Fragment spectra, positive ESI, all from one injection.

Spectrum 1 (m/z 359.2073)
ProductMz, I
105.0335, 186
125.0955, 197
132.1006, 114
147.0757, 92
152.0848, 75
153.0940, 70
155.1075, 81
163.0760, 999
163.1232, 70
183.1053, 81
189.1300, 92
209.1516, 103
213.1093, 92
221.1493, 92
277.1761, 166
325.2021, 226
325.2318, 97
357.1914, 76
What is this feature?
Tentative composition C18H31O7+. The call may need more than this one scan. Estimated probability 0.59. Elutes at 226 s.
Peak assignments: 163.0760 C10H11O2+ (loss of C8H20O5); 155.1075 C9H15O2+; 125.0955 C8H13O+; 105.0335 C7H5O+

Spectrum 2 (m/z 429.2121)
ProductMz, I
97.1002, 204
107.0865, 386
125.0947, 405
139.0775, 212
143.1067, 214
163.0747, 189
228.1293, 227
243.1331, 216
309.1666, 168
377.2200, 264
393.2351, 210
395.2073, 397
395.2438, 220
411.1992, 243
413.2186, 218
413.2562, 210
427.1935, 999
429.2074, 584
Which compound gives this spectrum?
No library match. No confident formula. Losses from the precursor: H2O to 411.1992, HCl to 393.2351. Small ions: 107.0865 C8H11+, 97.1002 C7H13+. Elutes at 235 s.

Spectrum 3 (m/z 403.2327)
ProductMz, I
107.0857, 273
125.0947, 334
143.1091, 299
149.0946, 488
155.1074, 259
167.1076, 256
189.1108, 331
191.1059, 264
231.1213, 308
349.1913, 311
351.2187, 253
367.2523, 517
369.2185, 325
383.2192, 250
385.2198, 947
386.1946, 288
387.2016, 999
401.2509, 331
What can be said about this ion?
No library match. No confident formula. Losses from the precursor: H2O to 385.2198. Small ions: 167.1076 C10H15O2+, 155.1074 C9H15O2+, 107.0857 C8H11+. Elutes at 242 s.

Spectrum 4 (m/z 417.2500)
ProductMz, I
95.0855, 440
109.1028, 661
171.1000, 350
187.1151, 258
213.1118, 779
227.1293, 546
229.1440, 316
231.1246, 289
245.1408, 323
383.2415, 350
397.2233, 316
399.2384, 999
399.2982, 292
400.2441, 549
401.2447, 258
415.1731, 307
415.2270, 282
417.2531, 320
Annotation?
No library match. No confident formula. Losses from the precursor: H2O to 399.2384. Small ions: 95.0855 C7H11+. Elutes at 275 s.

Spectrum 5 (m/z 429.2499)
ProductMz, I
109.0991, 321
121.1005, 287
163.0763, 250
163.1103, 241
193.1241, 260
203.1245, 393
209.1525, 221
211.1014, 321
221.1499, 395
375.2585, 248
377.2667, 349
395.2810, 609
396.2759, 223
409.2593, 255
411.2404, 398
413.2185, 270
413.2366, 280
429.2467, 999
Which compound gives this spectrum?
Tentative composition C22H37O8+. The call may need more than this one scan. Some main peaks are unassigned, so the spectrum may be mixed. Elutes at 277 s.

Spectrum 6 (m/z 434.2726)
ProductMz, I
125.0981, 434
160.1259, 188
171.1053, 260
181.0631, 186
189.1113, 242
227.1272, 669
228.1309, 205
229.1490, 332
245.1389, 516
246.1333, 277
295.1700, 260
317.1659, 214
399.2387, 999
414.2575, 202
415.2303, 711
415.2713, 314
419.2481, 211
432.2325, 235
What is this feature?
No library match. No confident formula. Elutes at 285 s.

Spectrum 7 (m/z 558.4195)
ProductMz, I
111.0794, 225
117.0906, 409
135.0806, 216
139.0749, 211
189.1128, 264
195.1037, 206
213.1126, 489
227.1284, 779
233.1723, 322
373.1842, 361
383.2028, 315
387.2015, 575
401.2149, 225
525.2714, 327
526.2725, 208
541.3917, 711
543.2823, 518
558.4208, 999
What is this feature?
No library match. No confident formula. Losses from the precursor: NH3 to 541.3917. Elutes at 288 s.

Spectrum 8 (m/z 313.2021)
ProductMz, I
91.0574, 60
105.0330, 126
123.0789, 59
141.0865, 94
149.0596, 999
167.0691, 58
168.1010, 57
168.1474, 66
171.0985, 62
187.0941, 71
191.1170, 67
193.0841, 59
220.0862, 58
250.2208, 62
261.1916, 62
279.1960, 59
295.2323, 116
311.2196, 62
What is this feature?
Likely formula C17H28O5 ([M+H]+, ion C17H29O5+). Estimated probability 0.77. Elutes at 289 s.
Peak assignments: 149.0596 C9H9O2+ (loss of C8H20O3); 105.0330 C7H5O+
Possible structures for C17H28O5 [M+H]+ (probability): Arteether, CCOC1OC2OC3(C)CCC4C(C)CCC(C1C)C24OO3: 0.24; CCCCCCCC(O)CC(O)Cc1cc(O)c(C)c(=O)o1: 0.07; something else: 0.69

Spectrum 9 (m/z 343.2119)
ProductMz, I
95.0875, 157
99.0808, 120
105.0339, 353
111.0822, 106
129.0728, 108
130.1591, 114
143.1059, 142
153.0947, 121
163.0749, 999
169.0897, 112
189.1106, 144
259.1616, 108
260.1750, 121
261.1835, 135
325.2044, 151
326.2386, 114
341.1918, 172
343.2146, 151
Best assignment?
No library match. No confident formula. Small ions: 130.1591 C8H20N+, 99.0808 C6H11O+. Elutes at 320 s.

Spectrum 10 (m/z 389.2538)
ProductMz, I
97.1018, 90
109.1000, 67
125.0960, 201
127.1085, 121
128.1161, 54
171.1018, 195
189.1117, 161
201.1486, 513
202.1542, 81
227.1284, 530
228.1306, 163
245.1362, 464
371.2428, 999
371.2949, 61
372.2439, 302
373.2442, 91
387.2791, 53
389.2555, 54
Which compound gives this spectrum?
Tentative composition C20H37O7+. This scan alone may not settle the call. Estimated probability 0.78. Elutes at 337 s.
Peak assignments: 389.2555 C20H37O7+ precursor; 371.2428 C20H35O6+ (loss of H2O); 227.1284 C12H19O4+ (loss of C8H18O3); 201.1486 C11H21O3+ (loss of C9H16O4); 189.1117 C9H17O4+; 171.1018 C9H15O3+; 125.0960 C8H13O+; 97.1018 C7H13+
Possible structures for C20H36O7 [M+H]+ (probability): Scleroketide B, CCCCCCCC(=O)OC1C(C)OC(C)(C(O)C(C)C(=O)O)C(O)C1C: 0.23; CCCCOC(=O)C(C)CC(C)(CC)C(=O)OCC(O)COC(=O)CCC: 0.09; something else: 0.68

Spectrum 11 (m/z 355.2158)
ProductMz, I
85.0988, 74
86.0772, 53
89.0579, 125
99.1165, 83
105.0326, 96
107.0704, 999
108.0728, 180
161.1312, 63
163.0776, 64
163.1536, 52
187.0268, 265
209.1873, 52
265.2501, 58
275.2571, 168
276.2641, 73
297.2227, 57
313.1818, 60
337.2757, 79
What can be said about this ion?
Tentative composition C16H35O6S+. Estimated probability 0.57. Elutes at 367 s.
Peak assignments: 275.2571 C16H35O3+ (loss of SO3); 187.0268 C4H11O6S+ (loss of C12H24); 107.0704 C4H11O3+; 105.0326 C7H5O+; 99.1165 C7H15+
Possible structures for C16H34O6S [M+H]+ (probability): 2-(2-dodecoxyethoxy)ethyl hydrogen sulfate, CCCCCCCCCCCCOCCOCCOS(=O)(=O)O: 0.38; dodecyl 2-(2-hydroxyethoxy)ethyl sulfate, CCCCCCCCCCCCOS(=O)(=O)OCCOCCO: 0.10; something else: 0.52

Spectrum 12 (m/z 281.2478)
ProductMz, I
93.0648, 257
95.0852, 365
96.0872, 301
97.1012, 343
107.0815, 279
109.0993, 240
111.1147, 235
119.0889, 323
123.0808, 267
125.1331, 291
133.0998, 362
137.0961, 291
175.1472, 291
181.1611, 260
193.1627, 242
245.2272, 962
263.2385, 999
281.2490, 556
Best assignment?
Composition C18H33O2+; not identified further. Elutes at 453 s.

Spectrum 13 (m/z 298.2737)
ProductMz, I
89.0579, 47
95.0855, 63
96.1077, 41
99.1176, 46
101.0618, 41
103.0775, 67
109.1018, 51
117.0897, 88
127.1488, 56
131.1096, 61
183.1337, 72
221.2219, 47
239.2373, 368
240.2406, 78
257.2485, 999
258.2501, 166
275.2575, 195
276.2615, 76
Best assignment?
Tentative composition C18H36NO2+. This scan alone may not settle the call. Estimated probability 0.83. Elutes at 465 s.
Peak assignments: 257.2485 C16H33O2+ (loss of C2H3N); 239.2373 C16H31O+ (loss of C2H5NO); 127.1488 C9H19+ (loss of C9H17NO2); 109.1018 C8H13+ (loss of C10H23NO2); 99.1176 C7H15+ (loss of C11H21NO2); 95.0855 C7H11+

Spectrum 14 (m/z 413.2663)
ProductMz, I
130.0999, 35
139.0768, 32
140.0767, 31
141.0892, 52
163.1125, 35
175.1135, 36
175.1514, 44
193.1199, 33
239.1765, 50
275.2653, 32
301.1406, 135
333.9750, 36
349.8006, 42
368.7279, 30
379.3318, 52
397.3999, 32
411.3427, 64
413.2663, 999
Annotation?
Tentative composition C24H38NaO4+. Elutes at 509 s.

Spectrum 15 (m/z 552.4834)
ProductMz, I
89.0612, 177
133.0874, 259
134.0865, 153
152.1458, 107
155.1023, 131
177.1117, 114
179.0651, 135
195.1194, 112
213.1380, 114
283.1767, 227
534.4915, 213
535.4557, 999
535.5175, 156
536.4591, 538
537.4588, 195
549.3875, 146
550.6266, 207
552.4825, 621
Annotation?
Tentative composition C30H66NO7+. Elutes at 524 s.

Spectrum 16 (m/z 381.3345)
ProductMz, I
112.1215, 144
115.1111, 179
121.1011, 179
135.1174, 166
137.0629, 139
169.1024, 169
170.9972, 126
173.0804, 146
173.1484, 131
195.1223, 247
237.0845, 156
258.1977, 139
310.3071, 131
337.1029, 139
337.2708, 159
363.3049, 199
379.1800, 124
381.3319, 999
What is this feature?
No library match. No confident formula. Small ions: 135.1174 C10H15+, 121.1011 C9H13+. Elutes at 527 s.

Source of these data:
Sample origin: Homo sapiens
Acquired on: maXis
Preparation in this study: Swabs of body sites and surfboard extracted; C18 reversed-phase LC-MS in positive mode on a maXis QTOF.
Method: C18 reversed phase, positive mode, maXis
Material: skin swab: Chest
Data set: Surferbiome Ireland
